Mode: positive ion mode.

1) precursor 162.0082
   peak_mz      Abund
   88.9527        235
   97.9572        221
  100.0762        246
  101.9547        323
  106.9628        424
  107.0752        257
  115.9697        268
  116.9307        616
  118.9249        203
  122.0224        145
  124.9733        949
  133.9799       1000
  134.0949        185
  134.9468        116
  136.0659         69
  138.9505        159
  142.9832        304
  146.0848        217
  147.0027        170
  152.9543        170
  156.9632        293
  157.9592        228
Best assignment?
Reads as inorganic or metal-containing ion. It comes off at 179 s.

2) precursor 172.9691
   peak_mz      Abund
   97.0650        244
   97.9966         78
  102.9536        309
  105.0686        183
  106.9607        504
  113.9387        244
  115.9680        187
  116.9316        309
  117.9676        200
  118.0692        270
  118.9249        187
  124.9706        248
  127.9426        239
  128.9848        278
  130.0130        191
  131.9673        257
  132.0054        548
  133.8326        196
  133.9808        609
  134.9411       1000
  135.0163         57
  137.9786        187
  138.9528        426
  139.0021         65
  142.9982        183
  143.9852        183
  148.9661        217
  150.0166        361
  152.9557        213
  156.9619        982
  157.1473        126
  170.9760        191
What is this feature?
Reads as inorganic or metal-containing ion. It comes off at 173 s.

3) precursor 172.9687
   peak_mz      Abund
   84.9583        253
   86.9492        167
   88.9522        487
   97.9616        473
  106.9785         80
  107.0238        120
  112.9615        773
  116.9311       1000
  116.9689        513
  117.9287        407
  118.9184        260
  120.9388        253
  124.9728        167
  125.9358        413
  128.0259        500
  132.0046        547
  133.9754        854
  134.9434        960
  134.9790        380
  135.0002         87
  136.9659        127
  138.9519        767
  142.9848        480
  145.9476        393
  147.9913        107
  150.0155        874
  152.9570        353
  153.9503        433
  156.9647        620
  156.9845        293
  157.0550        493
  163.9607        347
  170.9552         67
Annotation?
Reads as inorganic or metal-containing ion. It comes off at 185 s.

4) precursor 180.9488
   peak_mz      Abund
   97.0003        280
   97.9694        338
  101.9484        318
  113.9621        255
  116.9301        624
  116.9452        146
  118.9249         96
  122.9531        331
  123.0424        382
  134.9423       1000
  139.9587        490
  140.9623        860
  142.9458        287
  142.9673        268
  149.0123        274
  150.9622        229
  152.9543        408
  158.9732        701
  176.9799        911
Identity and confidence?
Reads as inorganic or metal-containing ion. It comes off at 165 s.

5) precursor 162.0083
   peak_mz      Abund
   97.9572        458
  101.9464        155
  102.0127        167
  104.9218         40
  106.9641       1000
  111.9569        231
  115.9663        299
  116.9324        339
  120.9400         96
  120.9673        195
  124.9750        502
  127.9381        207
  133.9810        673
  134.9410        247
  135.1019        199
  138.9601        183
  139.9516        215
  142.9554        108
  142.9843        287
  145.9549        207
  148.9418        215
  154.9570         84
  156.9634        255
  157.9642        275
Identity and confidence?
Reads as inorganic or metal-containing ion. It comes off at 166 s.

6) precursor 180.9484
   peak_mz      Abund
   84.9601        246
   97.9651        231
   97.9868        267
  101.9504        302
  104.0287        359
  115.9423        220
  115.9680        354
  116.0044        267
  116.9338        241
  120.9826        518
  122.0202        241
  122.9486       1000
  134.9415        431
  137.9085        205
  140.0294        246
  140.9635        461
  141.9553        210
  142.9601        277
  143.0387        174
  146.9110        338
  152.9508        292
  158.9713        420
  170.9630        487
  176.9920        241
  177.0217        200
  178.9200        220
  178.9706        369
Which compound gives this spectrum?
Reads as inorganic or metal-containing ion. It comes off at 180 s.

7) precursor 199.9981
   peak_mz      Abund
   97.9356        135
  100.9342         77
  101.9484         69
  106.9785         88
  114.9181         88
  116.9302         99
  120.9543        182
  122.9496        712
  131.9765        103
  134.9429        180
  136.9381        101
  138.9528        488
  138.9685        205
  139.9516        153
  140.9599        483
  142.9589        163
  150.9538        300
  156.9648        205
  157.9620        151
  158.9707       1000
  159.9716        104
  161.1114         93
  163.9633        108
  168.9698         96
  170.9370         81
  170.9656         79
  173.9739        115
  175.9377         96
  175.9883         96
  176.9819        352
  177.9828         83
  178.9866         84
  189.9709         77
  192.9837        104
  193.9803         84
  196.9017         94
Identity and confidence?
Reads as inorganic or metal-containing ion. It comes off at 197 s.

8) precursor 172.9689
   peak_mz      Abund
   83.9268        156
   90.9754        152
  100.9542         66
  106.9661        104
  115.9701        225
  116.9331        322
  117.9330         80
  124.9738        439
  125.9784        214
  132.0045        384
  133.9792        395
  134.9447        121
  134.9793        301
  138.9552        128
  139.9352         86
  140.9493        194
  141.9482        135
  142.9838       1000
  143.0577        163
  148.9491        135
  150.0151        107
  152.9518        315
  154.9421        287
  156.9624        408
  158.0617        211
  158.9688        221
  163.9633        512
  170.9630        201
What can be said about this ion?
Reads as inorganic or metal-containing ion. It comes off at 182 s.

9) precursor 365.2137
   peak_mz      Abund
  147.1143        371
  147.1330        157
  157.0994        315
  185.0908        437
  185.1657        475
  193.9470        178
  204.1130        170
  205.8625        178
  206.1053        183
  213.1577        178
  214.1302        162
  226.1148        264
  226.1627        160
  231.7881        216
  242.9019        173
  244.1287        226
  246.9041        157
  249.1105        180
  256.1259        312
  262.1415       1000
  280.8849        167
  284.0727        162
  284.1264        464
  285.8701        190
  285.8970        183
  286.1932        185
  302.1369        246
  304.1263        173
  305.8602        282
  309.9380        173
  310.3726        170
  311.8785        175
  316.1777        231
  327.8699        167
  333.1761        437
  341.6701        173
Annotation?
Tentative composition C24H29O3+. This scan alone may not settle the call. Much of the strong signal is not assigned to this ion. It comes off at 164 s.

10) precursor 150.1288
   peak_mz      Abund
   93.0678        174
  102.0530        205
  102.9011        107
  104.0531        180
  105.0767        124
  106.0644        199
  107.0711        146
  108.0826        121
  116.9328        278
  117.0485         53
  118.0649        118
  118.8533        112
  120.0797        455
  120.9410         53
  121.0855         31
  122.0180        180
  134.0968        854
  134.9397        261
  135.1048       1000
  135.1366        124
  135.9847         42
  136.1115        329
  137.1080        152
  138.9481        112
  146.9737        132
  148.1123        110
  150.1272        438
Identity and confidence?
Composition C10H16N+; not identified further. This scan alone may not settle the call. It comes off at 201 s.

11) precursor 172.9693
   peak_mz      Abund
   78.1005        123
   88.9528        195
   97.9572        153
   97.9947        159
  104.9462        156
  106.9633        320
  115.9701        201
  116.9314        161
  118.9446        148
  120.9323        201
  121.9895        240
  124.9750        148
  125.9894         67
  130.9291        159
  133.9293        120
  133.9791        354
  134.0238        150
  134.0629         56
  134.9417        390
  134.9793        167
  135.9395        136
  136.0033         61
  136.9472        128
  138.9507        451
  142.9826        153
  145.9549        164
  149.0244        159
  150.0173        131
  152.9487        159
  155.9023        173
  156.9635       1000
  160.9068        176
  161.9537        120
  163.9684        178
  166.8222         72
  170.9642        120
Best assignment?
Reads as inorganic or metal-containing ion. It comes off at 186 s.

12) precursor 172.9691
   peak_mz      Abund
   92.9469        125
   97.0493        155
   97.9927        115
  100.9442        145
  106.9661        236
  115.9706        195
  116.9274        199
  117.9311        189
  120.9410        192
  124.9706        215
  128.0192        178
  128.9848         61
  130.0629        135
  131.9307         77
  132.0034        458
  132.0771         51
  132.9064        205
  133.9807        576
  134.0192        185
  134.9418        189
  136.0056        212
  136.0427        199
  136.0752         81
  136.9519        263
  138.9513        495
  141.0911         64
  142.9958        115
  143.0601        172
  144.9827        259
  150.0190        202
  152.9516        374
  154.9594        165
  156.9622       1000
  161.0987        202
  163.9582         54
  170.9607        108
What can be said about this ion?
Reads as inorganic or metal-containing ion. It comes off at 180 s.

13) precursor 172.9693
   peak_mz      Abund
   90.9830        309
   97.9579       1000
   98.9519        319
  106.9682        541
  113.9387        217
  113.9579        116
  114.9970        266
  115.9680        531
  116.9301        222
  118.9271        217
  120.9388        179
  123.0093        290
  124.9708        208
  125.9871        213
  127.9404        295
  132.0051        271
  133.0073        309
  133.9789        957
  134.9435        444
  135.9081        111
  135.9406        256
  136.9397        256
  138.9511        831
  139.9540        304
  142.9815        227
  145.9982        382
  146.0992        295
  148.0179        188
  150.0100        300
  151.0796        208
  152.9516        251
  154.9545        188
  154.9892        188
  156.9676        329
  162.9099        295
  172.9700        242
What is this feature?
Reads as inorganic or metal-containing ion. It comes off at 169 s.

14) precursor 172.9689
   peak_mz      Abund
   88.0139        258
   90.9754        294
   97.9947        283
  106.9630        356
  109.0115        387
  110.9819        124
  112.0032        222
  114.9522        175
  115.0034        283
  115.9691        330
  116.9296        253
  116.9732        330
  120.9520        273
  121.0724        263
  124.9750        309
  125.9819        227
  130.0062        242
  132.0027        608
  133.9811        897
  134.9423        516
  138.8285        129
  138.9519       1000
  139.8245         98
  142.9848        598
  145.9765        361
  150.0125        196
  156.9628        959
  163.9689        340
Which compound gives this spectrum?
Reads as inorganic or metal-containing ion. It comes off at 172 s.

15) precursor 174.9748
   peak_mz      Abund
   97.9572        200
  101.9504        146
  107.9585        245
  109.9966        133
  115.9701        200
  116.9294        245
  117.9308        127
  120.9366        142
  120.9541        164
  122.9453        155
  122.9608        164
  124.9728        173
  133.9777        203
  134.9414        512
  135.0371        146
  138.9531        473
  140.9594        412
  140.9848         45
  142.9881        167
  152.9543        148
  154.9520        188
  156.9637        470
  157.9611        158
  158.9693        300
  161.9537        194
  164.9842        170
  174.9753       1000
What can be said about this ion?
Reads as inorganic or metal-containing ion. It comes off at 167 s.

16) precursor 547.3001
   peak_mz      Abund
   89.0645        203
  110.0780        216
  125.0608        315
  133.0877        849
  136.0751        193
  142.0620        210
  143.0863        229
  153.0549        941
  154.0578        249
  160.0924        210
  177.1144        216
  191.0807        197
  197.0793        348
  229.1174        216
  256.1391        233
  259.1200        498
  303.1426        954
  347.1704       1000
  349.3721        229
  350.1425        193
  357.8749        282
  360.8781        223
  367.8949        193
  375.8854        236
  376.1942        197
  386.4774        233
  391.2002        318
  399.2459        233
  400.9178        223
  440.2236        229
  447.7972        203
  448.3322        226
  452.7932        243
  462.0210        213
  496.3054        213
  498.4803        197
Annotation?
Unknown. It comes off at 187 s.

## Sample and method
Source: Homo sapiens
MS platform: maXis
Preparation in this study: Mucus samples analysed by UPLC-MS/MS on a maXis QTOF instrument.
Material: sinus mucus
Data set: CF sinusitis samples
Tags: cystic fibrosis, sinusitis, sputum
